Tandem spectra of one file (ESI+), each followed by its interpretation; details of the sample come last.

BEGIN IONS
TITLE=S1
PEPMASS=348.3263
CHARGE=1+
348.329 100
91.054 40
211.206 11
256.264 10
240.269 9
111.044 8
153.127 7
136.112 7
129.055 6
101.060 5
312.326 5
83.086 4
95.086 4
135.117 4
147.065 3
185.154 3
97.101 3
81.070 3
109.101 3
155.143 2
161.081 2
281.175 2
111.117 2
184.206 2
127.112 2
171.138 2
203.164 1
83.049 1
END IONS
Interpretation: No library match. Formula candidates: C23H42NO+ 0.50. Top candidate: [M+H]+ of C23H41NO. Under C23H42NO+: assigned ions: 256.264 C16H34NO+, 240.269 C16H34N+, 211.206 C14H27O+, 184.206 C12H26N+, 155.143 C10H19O+, 153.127 C10H17O+, 136.112 C9H14N+, 135.117 C10H15+, 111.117 C8H15+, 109.101 C8H13+, 97.101 C7H13+, 95.086 C7H11+, 91.054 C7H7+, 83.086 C6H11+, 81.070 C6H9+. Retention time: 9.8 min.

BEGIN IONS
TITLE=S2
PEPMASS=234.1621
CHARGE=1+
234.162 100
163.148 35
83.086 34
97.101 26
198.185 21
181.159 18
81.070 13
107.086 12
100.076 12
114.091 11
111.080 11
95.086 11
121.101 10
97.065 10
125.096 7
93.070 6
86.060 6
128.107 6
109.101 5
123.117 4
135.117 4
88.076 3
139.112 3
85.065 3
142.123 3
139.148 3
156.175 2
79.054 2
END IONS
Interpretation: Best ion formula, uncertain: C12H25ClNO+. Retention time: 9.8 min.
Annotated peaks: 79.054 = C6H7+; 81.070 = C6H9+; 83.086 = C6H11+; 85.065 = C5H9O+; 86.060 = C4H8NO+; 88.076 = C4H10NO+; 93.070 = C7H9+; 95.086 = C7H11+; 97.065 = C6H9O+; 97.101 = C7H13+; 100.076 = C5H10NO+; 107.086 = C8H11+; 109.101 = C8H13+; 111.080 = C7H11O+; 114.091 = C6H12NO+; 121.101 = C9H13+; 123.117 = C9H15+; 125.096 = C8H13O+; 128.107 = C7H14NO+; 139.148 = C10H19+; 142.123 = C8H16NO+; 156.175 = C10H22N+; 198.185 = C12H24NO+; 234.162 = precursor

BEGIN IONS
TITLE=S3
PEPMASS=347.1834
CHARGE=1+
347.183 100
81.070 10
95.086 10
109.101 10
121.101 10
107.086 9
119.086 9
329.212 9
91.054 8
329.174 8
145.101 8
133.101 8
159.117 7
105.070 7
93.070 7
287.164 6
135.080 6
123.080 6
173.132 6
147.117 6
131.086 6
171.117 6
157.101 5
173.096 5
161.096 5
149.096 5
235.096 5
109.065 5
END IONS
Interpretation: Likely formula C18H28O5 ([M+Na]+, ion C18H28NaO5+). Another ion of the same compound would help confirm this. Retention time: 9.9 min.
Annotated peaks: 81.070 = C6H9+; 91.054 = C7H7+; 93.070 = C7H9+; 95.086 = C7H11+; 105.070 = C8H9+; 107.086 = C8H11+; 109.065 = C7H9O+; 109.101 = C8H13+; 119.086 = C9H11+; 121.101 = C9H13+; 123.080 = C8H11O+; 131.086 = C10H11+; 133.101 = C10H13+; 135.080 = C9H11O+; 145.101 = C11H13+; 147.117 = C11H15+; 149.096 = C10H13O+; 157.101 = C12H13+; 159.117 = C12H15+; 161.096 = C11H13O+; 171.117 = C13H15+; 173.096 = C12H13O+; 173.132 = C13H17+; 235.096 = C13H15O4+; 287.164 = C18H23O3+; 347.183 = precursor

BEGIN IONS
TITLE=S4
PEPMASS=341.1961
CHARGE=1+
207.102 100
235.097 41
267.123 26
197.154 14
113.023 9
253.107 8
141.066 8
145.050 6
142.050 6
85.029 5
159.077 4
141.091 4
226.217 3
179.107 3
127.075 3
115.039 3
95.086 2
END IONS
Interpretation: Likely formula C18H28O6 ([M+H]+, ion C18H29O6+). Retention time: 9.9 min.
Annotated peaks: 85.029 = C4H5O2+; 113.023 = C5H5O3+; 145.050 = C6H9O4+; 197.154 = C12H21O2+; 207.102 = C12H15O3+; 253.107 = C13H17O5+; 267.123 = C14H19O5+

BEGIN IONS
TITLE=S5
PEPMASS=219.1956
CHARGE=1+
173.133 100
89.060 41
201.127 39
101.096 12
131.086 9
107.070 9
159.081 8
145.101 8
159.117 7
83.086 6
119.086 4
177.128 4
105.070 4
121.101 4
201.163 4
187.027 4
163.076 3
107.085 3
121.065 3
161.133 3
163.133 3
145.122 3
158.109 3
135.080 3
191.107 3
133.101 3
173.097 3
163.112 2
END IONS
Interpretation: Composition C12H27O3+; not identified further. This scan alone may not settle the call. Much of the strong signal is not assigned to this ion. Retention time: 9.9 min.

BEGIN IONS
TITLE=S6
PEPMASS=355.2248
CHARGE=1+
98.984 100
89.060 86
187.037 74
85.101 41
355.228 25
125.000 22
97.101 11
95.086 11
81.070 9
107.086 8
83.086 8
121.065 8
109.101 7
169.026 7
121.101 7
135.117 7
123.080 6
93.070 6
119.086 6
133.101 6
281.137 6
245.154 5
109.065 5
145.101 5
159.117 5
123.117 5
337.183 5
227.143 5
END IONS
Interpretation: [M+H]+ of C16H35O6P; a weak lead is 2-(2-dodecoxyethoxy)ethyl dihydrogen phosphate, CCCCCCCCCCCCOCCOCCOP(=O)(O)O or something close to it. Likely class: Organic phosphoric acids and derivatives. Retention time: 9.9 min.
Possible structures for C16H35O6P [M+H]+ (probability): 2-(2-dodecoxyethoxy)ethyl dihydrogen phosphate, CCCCCCCCCCCCOCCOCCOP(=O)(O)O: 27%; other: 73%
Annotated peaks: 81.070 = C6H9+; 83.086 = C6H11+; 85.101 = C6H13+; 89.060 = C4H9O2+; 93.070 = C7H9+; 95.086 = C7H11+; 97.101 = C7H13+; 98.984 = H4O4P+; 107.086 = C8H11+; 109.065 = C7H9O+; 109.101 = C8H13+; 119.086 = C9H11+; 121.065 = C8H9O+; 121.101 = C9H13+; 123.080 = C8H11O+; 123.117 = C9H15+; 125.000 = C2H6O4P+; 133.101 = C10H13+; 135.117 = C10H15+; 145.101 = C11H13+; 159.117 = C12H15+; 169.026 = C4H10O5P+; 187.037 = C4H12O6P+; 355.228 = precursor

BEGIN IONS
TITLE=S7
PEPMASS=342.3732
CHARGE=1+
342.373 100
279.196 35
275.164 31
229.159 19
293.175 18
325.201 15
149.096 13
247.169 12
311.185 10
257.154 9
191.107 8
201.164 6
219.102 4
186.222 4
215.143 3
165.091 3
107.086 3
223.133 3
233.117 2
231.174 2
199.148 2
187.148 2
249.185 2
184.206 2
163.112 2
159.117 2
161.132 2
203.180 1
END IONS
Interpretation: Best ion formula, uncertain: C22H48NO+. The call may need more than this one scan. Much of the strong signal is not assigned to this ion. Retention time: 10.0 min.

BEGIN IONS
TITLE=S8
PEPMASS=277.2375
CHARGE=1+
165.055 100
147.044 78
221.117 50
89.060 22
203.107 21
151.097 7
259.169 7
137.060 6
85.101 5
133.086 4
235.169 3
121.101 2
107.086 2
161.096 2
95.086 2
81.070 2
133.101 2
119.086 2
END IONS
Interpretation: Composition C15H33O4+; not identified further. Much of the strong signal is not assigned to this ion. Retention time: 10.0 min.

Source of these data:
Source given for the study: environmental samples
MS platform: Q Exactive
Material: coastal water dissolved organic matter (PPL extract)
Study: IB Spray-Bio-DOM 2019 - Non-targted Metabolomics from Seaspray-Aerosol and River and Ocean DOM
